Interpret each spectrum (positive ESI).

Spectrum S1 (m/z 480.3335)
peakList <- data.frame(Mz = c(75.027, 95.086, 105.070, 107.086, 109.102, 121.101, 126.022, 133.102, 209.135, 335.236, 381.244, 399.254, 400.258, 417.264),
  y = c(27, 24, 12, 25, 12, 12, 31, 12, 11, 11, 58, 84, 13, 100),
  label = c(NA, "C7H11+", "C8H9+", "C8H11+", "C8H13+", "C9H13+", NA, "C10H13+", NA, "C24H31O+", "C25H33O3+", "C25H35O4+", NA, "C25H37O5+"))
ID: Likely formula C27H42O6 ([M+NH4]+, ion C27H46NO6+). Estimated probability 0.81. Retention time: 251 s.

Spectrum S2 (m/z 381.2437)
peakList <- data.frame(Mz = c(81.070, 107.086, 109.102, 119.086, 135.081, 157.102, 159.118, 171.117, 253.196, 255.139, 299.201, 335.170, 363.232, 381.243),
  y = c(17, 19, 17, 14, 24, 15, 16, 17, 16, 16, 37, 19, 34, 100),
  label = c("C6H9+", "C8H11+", "C8H13+", "C9H11+", "C9H11O+", "C12H13+", NA, "C13H15+", "C19H25+", "C17H19O2+", "C20H27O2+", NA, "C25H31O2+", "C25H33O3+ (precursor)"))
ID: Ion formula probably C25H33O3+. Estimated probability 0.88. Retention time: 252 s.

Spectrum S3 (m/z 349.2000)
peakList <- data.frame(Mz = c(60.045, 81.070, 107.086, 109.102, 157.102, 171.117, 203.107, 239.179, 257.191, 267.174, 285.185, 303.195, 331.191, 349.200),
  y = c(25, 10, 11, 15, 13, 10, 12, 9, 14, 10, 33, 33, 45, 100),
  label = c(NA, "C6H9+", "C8H11+", "C8H13+", "C12H13+", "C13H15+", "C13H15O2+", NA, "C18H25O+", "C19H23O+", "C19H25O2+", "C19H27O3+", "C20H27O4+", "C20H29O5+ (precursor)"))
ID: Likely formula C20H28O5 ([M+H]+, ion C20H29O5+). Estimated probability 0.82. Retention time: 252 s.
Candidates for C20H28O5 [M+H]+, with the chance of each: Gibberellin A53, C=C1CC23CC1(O)CCC2C1(C)CCCC(C)(C(=O)O)C1C3C(=O)O: 9%; C=C1CC23CC1CCC2C1(CO)CCCC(C)(C(=O)O)C1C3C(=O)O: 7%; Gibberellin A14, C=C1CC23CC1CCC2C1(C)CCC(O)C(C)(C(=O)O)C1C3C(=O)O: 6%; something else: 78%

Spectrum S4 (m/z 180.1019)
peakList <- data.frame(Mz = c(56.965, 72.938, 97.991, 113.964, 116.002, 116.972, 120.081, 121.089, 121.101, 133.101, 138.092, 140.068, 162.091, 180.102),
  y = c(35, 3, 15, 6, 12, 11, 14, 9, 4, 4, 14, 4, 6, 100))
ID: Composition C10H14NO2+; not identified further. Retention time: 253 s.

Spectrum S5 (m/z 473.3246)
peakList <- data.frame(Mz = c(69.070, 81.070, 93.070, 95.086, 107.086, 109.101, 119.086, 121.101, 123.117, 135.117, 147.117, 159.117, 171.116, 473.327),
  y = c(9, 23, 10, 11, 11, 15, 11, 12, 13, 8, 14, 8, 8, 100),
  label = c("C5H9+", "C6H9+", "C7H9+", "C7H11+", "C8H11+", "C8H13+", "C9H11+", "C9H13+", "C9H15+", "C10H15+", "C11H15+", "C12H15+", "C13H15+", "C29H45O5+ (precursor)"))
ID: Composition C29H45O5+; not identified further. This scan alone may not settle the call. Estimated probability 0.95. Retention time: 253 s.

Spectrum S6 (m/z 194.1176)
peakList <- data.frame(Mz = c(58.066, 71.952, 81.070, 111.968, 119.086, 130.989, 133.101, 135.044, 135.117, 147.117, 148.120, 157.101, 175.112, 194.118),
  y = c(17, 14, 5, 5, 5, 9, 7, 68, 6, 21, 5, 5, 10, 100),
  label = c("C3H8N+", NA, "C6H9+", NA, "C9H11+", NA, "C10H13+", "C8H7O2+", "C10H15+", NA, NA, NA, NA, "C11H16NO2+ (precursor)"))
ID: Likely formula C11H15NO2 ([M+H]+, ion C11H16NO2+). Estimated probability 0.77. Retention time: 254 s.
Candidates for C11H15NO2 [M+H]+, with the chance of each: CNC(C)Cc1cccc(C(=O)O)c1 (in silico): 5%; 1,3-Benzodioxolylbutanamine, CCC(N)Cc1ccc2c(c1)OCO2: 3%; Butyl 4-aminobenzoate, CCCCOC(=O)c1ccc(N)cc1: 3%; something else: 89%

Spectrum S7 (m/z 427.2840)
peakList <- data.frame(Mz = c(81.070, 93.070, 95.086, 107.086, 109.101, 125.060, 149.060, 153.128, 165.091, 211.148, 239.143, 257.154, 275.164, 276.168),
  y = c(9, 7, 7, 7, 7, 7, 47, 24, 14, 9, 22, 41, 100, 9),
  label = c("C6H9+", "C7H9+", "C7H11+", "C8H11+", "C8H13+", "C7H9O2+", "C9H9O2+", "C10H17O+", "C10H13O2+", "C16H19+", "C17H19O+", "C17H21O2+", "C17H23O3+", NA))
ID: Ion formula probably C27H39O4+. Estimated probability 0.87. Retention time: 254 s.

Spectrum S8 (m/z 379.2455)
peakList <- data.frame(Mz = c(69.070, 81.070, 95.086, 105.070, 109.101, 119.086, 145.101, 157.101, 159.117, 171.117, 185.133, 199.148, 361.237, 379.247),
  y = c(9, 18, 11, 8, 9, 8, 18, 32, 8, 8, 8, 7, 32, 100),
  label = c("C5H9+", "C6H9+", "C7H11+", "C8H9+", "C8H13+", "C9H11+", "C11H13+", "C12H13+", "C12H15+", "C13H15+", "C14H17+", "C15H19+", "C20H34NaO4+", "C20H36NaO5+ (precursor)"))
ID: Ion formula probably C20H36NaO5+. Estimated probability 0.58. Retention time: 255 s.

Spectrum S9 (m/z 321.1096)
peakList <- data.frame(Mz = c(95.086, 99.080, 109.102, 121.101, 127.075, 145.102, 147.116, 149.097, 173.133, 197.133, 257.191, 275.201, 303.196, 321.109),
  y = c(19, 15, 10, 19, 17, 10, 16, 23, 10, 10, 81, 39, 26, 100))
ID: Ion formula probably C18H18NaO4+. This scan alone may not settle the call. Retention time: 256 s.

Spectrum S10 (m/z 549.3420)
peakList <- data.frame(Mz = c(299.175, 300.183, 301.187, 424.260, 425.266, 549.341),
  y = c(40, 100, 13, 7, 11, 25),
  label = c("C18H23N2O2+", "C18H24N2O2+•", NA, "C25H34N3O3+", "C25H35N3O3+•", "C32H45N4O4+ (precursor)"))
ID: Ion formula probably C32H45N4O4+. Class: Tetrapyrroles and derivatives. This scan alone may not settle the call. Estimated probability 0.88. Retention time: 256 s.

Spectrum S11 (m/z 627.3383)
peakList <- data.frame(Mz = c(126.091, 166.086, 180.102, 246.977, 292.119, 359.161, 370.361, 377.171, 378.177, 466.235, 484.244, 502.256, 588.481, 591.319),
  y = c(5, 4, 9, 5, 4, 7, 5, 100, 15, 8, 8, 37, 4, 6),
  label = c("C7H12NO+", "C9H12NO2+", "C10H14NO2+", NA, "C15H18NO5+", "C19H23N2O5+", NA, "C19H25N2O6+", NA, NA, "C26H34N3O6+", "C26H36N3O7+", NA, "C33H43N4O6+"))
ID: Ion formula probably C33H47N4O8+. Estimated probability 0.63. Retention time: 258 s.

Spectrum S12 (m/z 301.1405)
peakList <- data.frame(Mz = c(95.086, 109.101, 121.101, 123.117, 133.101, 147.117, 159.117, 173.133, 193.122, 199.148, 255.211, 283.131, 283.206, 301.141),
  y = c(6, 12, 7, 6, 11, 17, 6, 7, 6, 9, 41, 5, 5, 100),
  label = c("C7H11+", "C8H13+", "C9H13+", "C9H15+", "C10H13+", "C11H15+", "C12H15+", "C13H17+", "C12H17O2+", "C15H19+", NA, "C16H20NaO3+", NA, "C16H22NaO4+ (precursor)"))
ID: Likely formula C16H22O4 ([M+Na]+, ion C16H22NaO4+). Estimated probability 0.82. Retention time: 258 s.

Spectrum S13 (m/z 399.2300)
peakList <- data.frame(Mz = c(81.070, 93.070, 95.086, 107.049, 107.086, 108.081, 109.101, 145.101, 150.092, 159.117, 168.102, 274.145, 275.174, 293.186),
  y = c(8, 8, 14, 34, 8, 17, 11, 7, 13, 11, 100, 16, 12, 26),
  label = c("C6H9+", "C7H9+", "C7H11+", "C7H7O+", "C8H11+", "C7H10N+", "C8H13+", "C11H13+", "C9H12NO+", "C12H15+", "C9H14NO2+", "C16H20NO3+", NA, "C16H25N2O3+"))
ID: Likely formula C23H30N2O4 ([M+H]+, ion C23H31N2O4+). Estimated probability 0.79. Retention time: 258 s.

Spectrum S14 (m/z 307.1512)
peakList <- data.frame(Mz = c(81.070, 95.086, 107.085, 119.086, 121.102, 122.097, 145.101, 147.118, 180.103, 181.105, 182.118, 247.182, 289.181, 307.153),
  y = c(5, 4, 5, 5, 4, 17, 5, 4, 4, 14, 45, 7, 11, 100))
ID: Ion formula probably C15H24NaO5+. Another ion of the same compound would help confirm this. Retention time: 259 s.

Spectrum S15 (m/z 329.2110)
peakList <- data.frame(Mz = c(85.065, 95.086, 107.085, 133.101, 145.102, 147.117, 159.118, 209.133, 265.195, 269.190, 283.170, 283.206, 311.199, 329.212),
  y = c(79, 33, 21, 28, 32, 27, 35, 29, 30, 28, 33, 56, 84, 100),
  label = c("C5H9O+", "C7H11+", "C8H11+", "C10H13+", "C11H13+", "C11H15+", "C12H15+", "C16H17+", "C20H25+", "C19H25O+", "C19H23O2+", "C20H27O+", NA, "C21H29O3+ (precursor)"))
ID: Composition C21H29O3+; not identified further. Estimated probability 1.00. Retention time: 259 s.

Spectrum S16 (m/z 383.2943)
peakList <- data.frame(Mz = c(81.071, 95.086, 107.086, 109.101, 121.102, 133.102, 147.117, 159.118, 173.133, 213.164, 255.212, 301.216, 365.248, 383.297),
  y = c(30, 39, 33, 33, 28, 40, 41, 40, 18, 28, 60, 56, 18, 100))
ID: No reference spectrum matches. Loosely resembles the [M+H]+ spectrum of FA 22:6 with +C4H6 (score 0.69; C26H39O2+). Candidate ion formulas, none certain: C26H39O2+ 0.83. Assuming C26H39O2+: fragments: 301.216 C20H29O2+, 255.212 C19H27+, 213.164 C16H21+, 173.133 C13H17+, 159.118 C12H15+, 147.117 C11H15+, 133.102 C10H13+, 121.102 C9H13+, 109.101 C8H13+, 107.086 C8H11+, 95.086 C7H11+, 81.071 C6H9+. Retention time: 260 s.

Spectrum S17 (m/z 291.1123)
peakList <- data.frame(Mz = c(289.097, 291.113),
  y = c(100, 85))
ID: Ion formula probably C18H15N2O2+. This scan alone may not settle the call. Retention time: 262 s.

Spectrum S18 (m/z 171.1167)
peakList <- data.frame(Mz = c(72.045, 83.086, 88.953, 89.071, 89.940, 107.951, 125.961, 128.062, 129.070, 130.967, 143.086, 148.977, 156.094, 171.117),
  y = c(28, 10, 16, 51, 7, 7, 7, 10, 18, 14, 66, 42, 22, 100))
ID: Composition C13H15+; not identified further. This scan alone may not settle the call. Retention time: 262 s.

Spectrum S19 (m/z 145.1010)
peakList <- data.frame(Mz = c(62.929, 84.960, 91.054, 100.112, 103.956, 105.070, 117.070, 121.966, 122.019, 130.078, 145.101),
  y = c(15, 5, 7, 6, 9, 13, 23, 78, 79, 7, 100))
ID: Composition C11H13+; not identified further. This scan alone may not settle the call. Much of the strong signal is not assigned to this ion. Retention time: 263 s.

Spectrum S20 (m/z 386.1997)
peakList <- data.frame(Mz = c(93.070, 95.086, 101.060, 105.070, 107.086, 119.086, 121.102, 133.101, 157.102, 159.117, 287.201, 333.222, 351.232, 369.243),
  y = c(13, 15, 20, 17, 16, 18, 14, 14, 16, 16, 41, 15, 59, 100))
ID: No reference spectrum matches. Formula: undetermined. Low-mass fragments fit 159.117 C12H15+, 157.102 C12H13+, 133.101 C10H13+, 121.102 C9H13+, 119.086 C9H11+, 107.086 C8H11+, 105.070 C8H9+, 101.060 C5H9O2+, 95.086 C7H11+, 93.070 C7H9+. Retention time: 265 s.

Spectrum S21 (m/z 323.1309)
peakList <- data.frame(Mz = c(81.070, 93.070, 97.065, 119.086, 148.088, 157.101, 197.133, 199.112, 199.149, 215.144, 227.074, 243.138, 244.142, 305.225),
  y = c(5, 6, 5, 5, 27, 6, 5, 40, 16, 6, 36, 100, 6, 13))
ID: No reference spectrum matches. Candidate ion formulas, none certain: C17H23O4S+ 0.76. Assuming C17H23O4S+: main product ions: 243.138 C16H19O2+, 227.074 C11H15O3S+, 215.144 C15H19O+, 199.149 C15H19+, 199.112 C14H15O+, 197.133 C15H17+, 157.101 C12H13+, 119.086 C9H11+, 97.065 C6H9O+, 93.070 C7H9+, 81.070 C6H9+. Retention time: 266 s.

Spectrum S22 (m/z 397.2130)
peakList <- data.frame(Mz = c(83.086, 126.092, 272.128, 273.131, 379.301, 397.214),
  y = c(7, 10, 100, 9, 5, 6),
  label = c("C6H11+", "C7H12NO+", "C16H18NO3+", NA, NA, "C23H29N2O4+ (precursor)"))
ID: Ion formula probably C23H29N2O4+. Estimated probability 0.67. Retention time: 267 s.

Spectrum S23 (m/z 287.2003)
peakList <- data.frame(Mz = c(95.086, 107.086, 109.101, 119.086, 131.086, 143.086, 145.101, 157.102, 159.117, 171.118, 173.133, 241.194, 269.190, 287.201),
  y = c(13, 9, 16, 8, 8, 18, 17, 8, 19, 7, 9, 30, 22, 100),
  label = c("C7H11+", "C8H11+", "C8H13+", "C9H11+", "C10H11+", "C11H11+", "C11H13+", "C12H13+", "C12H15+", "C13H15+", "C13H17+", NA, "C19H25O+", "C19H27O2+ (precursor)"))
ID: Composition C19H27O2+; not identified further. Estimated probability 1.00. Retention time: 268 s.

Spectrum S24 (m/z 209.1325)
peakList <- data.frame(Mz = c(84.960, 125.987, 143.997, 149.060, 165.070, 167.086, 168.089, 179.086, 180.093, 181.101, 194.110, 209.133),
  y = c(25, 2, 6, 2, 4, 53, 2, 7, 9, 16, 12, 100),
  label = c(NA, NA, NA, NA, "C13H9+", "C13H11+", NA, "C14H11+", "C14H12+•", "C14H13+", "C15H14+•", "C16H17+ (precursor)"))
ID: Ion formula probably C16H17+. Estimated probability 0.70. Retention time: 268 s.

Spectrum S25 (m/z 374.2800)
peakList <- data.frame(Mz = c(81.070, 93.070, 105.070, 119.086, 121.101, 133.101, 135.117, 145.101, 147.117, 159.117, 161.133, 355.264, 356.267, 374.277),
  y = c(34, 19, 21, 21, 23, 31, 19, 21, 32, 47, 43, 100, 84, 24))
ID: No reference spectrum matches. Formula: undetermined. Low-mass fragments fit 161.133 C12H17+, 159.117 C12H15+, 147.117 C11H15+, 145.101 C11H13+, 135.117 C10H15+, 133.101 C10H13+, 121.101 C9H13+, 119.086 C9H11+, 105.070 C8H9+, 93.070 C7H9+, 81.070 C6H9+. Retention time: 268 s.

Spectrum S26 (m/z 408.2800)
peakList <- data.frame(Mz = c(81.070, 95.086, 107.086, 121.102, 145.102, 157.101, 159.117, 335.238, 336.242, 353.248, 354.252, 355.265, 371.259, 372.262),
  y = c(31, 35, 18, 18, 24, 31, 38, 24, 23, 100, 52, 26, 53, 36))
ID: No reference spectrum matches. Formula: undetermined. Low-mass fragments fit 159.117 C12H15+, 157.101 C12H13+, 145.102 C11H13+, 121.102 C9H13+, 107.086 C8H11+, 95.086 C7H11+, 81.070 C6H9+. Retention time: 270 s.

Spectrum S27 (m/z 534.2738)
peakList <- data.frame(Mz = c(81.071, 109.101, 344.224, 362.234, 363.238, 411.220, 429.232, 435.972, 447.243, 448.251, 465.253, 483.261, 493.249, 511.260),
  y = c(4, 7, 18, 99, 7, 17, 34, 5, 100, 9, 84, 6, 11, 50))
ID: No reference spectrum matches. Candidate ion formulas, none certain: C25H44NO9S+ 0.12. Low-mass fragments fit 109.101 C8H13+. Retention time: 271 s.

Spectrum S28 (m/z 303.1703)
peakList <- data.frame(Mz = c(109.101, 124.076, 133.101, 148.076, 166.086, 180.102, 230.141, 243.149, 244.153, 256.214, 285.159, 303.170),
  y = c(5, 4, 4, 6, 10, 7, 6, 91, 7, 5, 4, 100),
  label = c("C8H13+", "C7H10NO+", "C10H13+", "C9H10NO+", "C9H12NO2+", "C10H14NO2+", NA, "C15H19N2O+", NA, NA, NA, "C17H23N2O3+ (precursor)"))
ID: [M+H]+ of C17H22N2O3; a weak lead is CCC1=C(C)C(=O)NC1=Cc1[nH]c(C)c(CCC(=O)O)c1C or something close to it. Estimated probability 0.51. Retention time: 272 s.
Candidates for C17H22N2O3 [M+H]+, with the chance of each: CCC1=C(C)C(=O)NC1=Cc1[nH]c(C)c(CCC(=O)O)c1C: 29%; CCC1=C(CC)C(=Cc2[nH]cc(CCC(=O)O)c2C)NC1=O: 5%; CCC1=C(C)C(=O)NC1=Cc1cc(C)c(CCCC(=O)O)[nH]1: 4%; something else: 62%

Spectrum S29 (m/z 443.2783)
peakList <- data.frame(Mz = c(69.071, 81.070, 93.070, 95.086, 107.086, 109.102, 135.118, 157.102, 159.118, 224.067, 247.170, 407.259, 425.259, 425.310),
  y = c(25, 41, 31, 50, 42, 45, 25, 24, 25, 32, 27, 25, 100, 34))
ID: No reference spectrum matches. Formula: undetermined. Precursor loses 2 H2O to 407.259. Low-mass fragments fit 157.102 C12H13+, 135.118 C10H15+, 109.102 C8H13+, 107.086 C8H11+, 95.086 C7H11+, 93.070 C7H9+, 81.070 C6H9+, 69.071 C5H9+. Retention time: 274 s.

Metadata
Source: Rattus norvegicus
Instrument: Q Exactive
Preparation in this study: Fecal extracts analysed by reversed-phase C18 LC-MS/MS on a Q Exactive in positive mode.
Setting: chronic disruption of rhythms
Material: feces
Treatment: prebiotic diet
Study: ONR Primary - Rat - fecal
Keywords: ONR, Stool, metabolomics, sleep, GNPS
